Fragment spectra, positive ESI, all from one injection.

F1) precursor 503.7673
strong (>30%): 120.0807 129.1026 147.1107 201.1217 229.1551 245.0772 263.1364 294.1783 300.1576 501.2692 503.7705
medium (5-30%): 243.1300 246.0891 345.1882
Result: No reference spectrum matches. No confident formula. By mass alone: 129.1026 C6H13N2O+, 120.0807 C8H10N+. Possible markers: 120.0807 (phenylalanine immonium). RT 3.0 min.

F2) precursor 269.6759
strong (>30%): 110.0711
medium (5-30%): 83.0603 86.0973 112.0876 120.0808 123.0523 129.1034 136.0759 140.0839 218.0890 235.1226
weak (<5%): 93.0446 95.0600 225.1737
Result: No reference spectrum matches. No confident formula. RT 3.0 min.

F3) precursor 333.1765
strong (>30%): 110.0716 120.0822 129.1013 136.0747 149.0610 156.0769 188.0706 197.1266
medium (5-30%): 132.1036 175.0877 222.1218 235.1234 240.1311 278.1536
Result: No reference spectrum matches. No confident formula. By mass alone: 156.0769 C6H10N3O2+, 110.0716 C5H8N3+. Possible markers: 110.0716 (histidine immonium). RT 2.9 min.

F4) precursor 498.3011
strong (>30%): 268.1397 [C11H18N5O3+] 399.2342 [C17H31N6O5+ (C5H9NO lost)] 498.3034 [C22H40N7O6+ (precursor)]
medium (5-30%): 110.0725 112.0904 197.1275 [C10H17N2O2+] 203.0653 [C7H11N2O5+] 209.0938 [C13H11N3+•] 240.1403 251.1137 [C11H15N4O3+] 256.1301 [C12H14N7+] 273.1530 286.1498 [C11H20N5O4+] 336.1252
Result: C22H40N7O6+; most likely C22H39N7O6 as [M+H]+. No structure assigned. A better scan would help confirm this. RT 3.0 min.
Candidates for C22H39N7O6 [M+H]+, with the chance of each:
CC(C)CC(NC(=O)C(CCCNC(=N)N)NC(=O)C1CCC(=O)N1)C(=O)NC(C(=O)O)C(C)C (in silico) (8%)
CCC(C)C(NC(=O)C(CCCNC(=N)N)NC(=O)C1CCC(=O)N1)C(=O)NC(C(=O)O)C(C)C (in silico) (3%)
none of these (89%)

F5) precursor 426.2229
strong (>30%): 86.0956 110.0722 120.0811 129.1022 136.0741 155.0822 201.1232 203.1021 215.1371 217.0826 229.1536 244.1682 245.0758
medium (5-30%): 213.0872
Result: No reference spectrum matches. No confident formula. By mass alone: 129.1022 C6H13N2O+, 120.0811 C8H10N+. Possible markers: 120.0811 (phenylalanine immonium). RT 3.0 min.

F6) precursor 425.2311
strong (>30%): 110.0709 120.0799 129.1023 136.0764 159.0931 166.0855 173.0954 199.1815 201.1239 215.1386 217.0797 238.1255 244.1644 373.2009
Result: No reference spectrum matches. No confident formula. By mass alone: 129.1023 C6H13N2O+, 110.0709 C5H8N3+. Possible markers: 110.0709 (histidine immonium). RT 3.0 min.

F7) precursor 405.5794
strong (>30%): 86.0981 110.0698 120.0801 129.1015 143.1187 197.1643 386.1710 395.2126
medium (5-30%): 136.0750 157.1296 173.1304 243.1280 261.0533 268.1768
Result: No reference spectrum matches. No confident formula. By mass alone: 120.0801 C8H10N+. Possible markers: 120.0801 (phenylalanine immonium). RT 3.0 min.

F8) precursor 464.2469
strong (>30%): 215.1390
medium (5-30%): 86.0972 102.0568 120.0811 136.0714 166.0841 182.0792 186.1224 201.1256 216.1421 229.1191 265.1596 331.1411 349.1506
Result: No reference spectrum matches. No confident formula. By mass alone: 120.0811 C8H10N+. Possible markers: 120.0811 (phenylalanine immonium). RT 3.0 min.

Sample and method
Organism: Homo sapiens
Mass spectrometer: maXis
Clinical group: cystic fibrosis
Method: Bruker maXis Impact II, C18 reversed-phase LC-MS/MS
Material: sputum
Extract: ethyl acetate and methanol
Dataset: Longitudinal CF Sputum Samples
MassIVE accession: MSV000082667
